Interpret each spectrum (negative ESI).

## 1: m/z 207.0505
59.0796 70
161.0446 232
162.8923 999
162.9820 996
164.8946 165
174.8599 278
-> Likely inorganic or metal-containing ion. Estimated probability 0.80. The spectrum may be mixed. It comes off at 15.2 min. CE 21.5.

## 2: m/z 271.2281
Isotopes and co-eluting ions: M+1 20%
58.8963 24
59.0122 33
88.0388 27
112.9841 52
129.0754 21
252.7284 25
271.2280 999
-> Best ion formula, uncertain: C16H31O3-. This scan alone may not settle the call. It comes off at 17.8 min. CE 21.5.

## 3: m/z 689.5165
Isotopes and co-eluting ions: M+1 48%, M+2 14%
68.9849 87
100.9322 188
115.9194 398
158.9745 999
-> Likely inorganic or metal-containing ion. Estimated probability 0.80. It comes off at 14.3 min. CE 21.5.

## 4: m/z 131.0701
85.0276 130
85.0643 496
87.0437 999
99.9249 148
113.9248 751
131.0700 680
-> Mass differences fit CH2O2 to 85.0643. The spectrum may be mixed. It comes off at 14.6 min. CE 21.5.

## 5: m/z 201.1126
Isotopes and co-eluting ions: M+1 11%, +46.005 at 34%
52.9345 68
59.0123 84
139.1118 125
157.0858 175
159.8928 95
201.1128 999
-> Best ion formula, uncertain: C10H17O4-. This scan alone may not settle the call. It comes off at 14.6 min. CE 21.5.

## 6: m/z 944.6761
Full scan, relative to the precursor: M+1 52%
269.2488 172 C17H33O2-
277.2173 464 C18H29O2-
466.2950 42
726.5086 999 C40H73NO8P-
-> Ion C55H95NO9P-, likely [M-H]- of C55H96NO9P; structure open. Estimated probability 0.78. It comes off at 17.7 min. CE 21.5.
Possible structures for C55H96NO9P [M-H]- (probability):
  CCC=CCC=CCC=CCCCCCCCC(=O)NCCOP(=O)(O)OCC(COC(=O)CCCCC=CCC=CCC=CCCCCC)OC(=O)CCCCCCCCCCCCC: 0.09
  CCC=CCC=CCC=CCCCCCCCC(=O)OCC(COP(=O)(O)OCCNC(=O)CCCCCCCCCCCCC)OC(=O)CCCCC=CCC=CCC=CCCCCC: 0.06
  CCC=CCC=CCC=CCCCCCCCC(=O)OC(COC(=O)CCCCCCCCCCCCC)COP(=O)(O)OCCNC(=O)CCCCC=CCC=CCC=CCCCCC: 0.06
  something else: 0.79

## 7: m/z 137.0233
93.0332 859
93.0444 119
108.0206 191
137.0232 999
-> Likely inorganic or metal-containing ion. This scan alone may not settle the call. Estimated probability 0.78. The spectrum may be mixed. It comes off at 17.5 min. CE 21.5.

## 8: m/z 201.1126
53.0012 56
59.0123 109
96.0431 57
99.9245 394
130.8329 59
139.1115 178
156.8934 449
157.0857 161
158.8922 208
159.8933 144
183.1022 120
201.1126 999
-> Best ion formula, uncertain: C10H17O4-. This scan alone may not settle the call. The spectrum may be mixed. It comes off at 16.9 min. CE 21.5.

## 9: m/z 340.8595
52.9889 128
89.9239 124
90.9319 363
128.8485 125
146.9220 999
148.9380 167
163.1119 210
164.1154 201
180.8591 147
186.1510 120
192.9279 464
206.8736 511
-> Likely inorganic or metal-containing ion. Estimated probability 0.80. The spectrum may be mixed. It comes off at 16.6 min. CE 21.5.

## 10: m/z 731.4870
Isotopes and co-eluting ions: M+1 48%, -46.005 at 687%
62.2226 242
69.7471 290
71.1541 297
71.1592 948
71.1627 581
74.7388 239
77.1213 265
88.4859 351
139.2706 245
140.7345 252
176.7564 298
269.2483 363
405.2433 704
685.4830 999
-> Best ion formula, uncertain: C39H72O10P-. Much of the strong signal is not assigned to this ion. It comes off at 15.1 min. CE 21.5.

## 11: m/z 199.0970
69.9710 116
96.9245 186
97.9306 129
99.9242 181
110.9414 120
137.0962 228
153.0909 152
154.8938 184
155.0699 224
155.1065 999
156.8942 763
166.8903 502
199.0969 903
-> Mass differences fit CO2 to 155.1065. The spectrum may be mixed. It comes off at 18.2 min. CE 21.5.

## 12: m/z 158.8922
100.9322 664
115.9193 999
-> Likely inorganic or metal-containing ion. Estimated probability 0.80. The spectrum may be mixed. It comes off at 17.2 min. CE 21.5.

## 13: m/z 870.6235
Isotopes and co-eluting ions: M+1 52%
69.9161 51
84.0766 45
196.0602 55
255.2332 418 C16H31O2-
277.2176 94 C18H29O2-
279.2331 999 C18H31O2-
424.6638 52
714.5091 416 C39H73NO8P-
870.6215 796 precursor
-> Tentatively the lipid PS 42:2 (C48H90NO10P, [M-H]-). Estimated probability 0.59. It comes off at 16.3 min. CE 21.5.

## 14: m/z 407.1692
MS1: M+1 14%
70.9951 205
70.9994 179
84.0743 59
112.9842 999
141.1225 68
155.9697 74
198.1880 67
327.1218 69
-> The ion is C19H26F3O6-. Another ion of the same compound would help confirm this. It comes off at 15.2 min. CE 21.5.

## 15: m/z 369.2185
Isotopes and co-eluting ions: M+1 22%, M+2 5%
163.8251 135
219.2337 171
233.1663 696 C14H21N2O-
288.9865 182
295.1809 999 C19H23N2O- (loss of C3H6O2)
-> Best ion formula, uncertain: C22H29N2O3-. Estimated probability 0.62. It comes off at 16.1 min. CE 21.5.

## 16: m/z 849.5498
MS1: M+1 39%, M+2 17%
169.0383 16
170.8978 17
241.0118 44 C6H10O8P-
335.9320 17
391.2245 33 C19H36O6P-
460.4655 17
498.7780 21
553.2780 31 C25H46O11P-
567.2955 20 C26H48O11P-
849.5500 999 precursor
-> Ion C44H82O13P-, likely [M-H]- of C44H83O13P; structure open. Class: Glycerophospholipids. Estimated probability 0.76. It comes off at 14.8 min. CE 21.5.

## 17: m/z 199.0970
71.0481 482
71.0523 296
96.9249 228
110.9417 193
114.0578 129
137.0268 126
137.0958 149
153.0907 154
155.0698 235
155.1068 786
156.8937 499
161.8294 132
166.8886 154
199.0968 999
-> Mass differences fit CO2 to 155.1068. The spectrum may be mixed. It comes off at 16.2 min. CE 21.5.

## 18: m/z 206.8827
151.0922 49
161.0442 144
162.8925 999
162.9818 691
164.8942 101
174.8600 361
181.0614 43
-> Likely inorganic or metal-containing ion. Estimated probability 0.80. The spectrum may be mixed. It comes off at 17.3 min. CE 21.5.

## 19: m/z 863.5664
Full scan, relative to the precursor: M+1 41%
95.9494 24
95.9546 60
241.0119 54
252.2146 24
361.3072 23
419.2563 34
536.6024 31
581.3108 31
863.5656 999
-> The ion is C45H84O13P-. It comes off at 16.4 min. CE 21.5.

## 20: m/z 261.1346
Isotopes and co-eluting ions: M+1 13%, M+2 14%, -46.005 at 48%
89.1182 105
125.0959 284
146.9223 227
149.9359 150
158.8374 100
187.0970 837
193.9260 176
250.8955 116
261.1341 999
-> Best ion formula, uncertain: C12H21O6-. It comes off at 15.0 min. CE 21.5.

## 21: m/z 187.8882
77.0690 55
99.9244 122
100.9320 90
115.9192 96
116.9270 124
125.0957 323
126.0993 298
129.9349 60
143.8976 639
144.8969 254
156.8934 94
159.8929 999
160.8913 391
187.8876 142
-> Likely inorganic or metal-containing ion. Estimated probability 0.80. It comes off at 15.9 min. CE 21.5.

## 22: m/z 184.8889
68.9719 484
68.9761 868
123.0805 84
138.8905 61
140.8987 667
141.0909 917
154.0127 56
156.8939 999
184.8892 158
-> Mass differences fit CO to 156.8939, CO2 to 140.8987. The spectrum may be mixed. It comes off at 16.0 min. CE 21.5.

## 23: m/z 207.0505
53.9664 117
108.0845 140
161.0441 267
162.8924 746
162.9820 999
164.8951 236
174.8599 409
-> Likely inorganic or metal-containing ion. Estimated probability 0.80. The spectrum may be mixed. It comes off at 14.4 min. CE 21.5.

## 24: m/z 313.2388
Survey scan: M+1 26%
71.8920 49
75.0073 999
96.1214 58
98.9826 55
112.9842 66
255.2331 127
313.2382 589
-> Ion C18H33O4-, likely [M-H]- of C18H34O4; structure open. It comes off at 15.5 min. CE 21.5.

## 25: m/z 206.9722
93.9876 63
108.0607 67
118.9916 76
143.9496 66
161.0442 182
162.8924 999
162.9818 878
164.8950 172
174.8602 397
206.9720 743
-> Likely inorganic or metal-containing ion. Estimated probability 0.80. The spectrum may be mixed. It comes off at 15.2 min. CE 21.5.

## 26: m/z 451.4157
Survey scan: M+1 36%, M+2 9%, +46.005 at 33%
52.9940 9
95.9300 10
407.4254 32 C28H55O- (loss of CO2)
451.4158 999 precursor
-> Best ion formula, uncertain: C29H55O3-. Estimated probability 0.77. It comes off at 15.5 min. CE 21.5.

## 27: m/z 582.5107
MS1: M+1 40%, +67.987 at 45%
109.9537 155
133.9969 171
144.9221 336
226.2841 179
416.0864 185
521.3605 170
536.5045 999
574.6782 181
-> The ion is C35H68NO5-. Much of the strong signal is not assigned to this ion. It comes off at 15.5 min. CE 21.5.

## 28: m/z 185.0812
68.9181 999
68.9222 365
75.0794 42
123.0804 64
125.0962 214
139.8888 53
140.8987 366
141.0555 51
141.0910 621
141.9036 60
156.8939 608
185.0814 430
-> Mass differences fit CO2 to 141.0910. The spectrum may be mixed. It comes off at 16.4 min. CE 21.5.

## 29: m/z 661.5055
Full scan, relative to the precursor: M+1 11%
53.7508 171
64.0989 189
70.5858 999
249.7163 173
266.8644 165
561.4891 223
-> Best ion formula, uncertain: C40H69O7-. Much of the strong signal is not assigned to this ion. It comes off at 16.5 min. CE 21.5.

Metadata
Organism: Solanum lycopersicum
Instrument: Thermo Q Exactive Plus Orbitrap
Treatment: control (no waterlogging)
Strain: Moneymaker
Extract: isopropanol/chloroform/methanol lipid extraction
Material: roots
Method: C30 reversed phase, negative mode
Sample: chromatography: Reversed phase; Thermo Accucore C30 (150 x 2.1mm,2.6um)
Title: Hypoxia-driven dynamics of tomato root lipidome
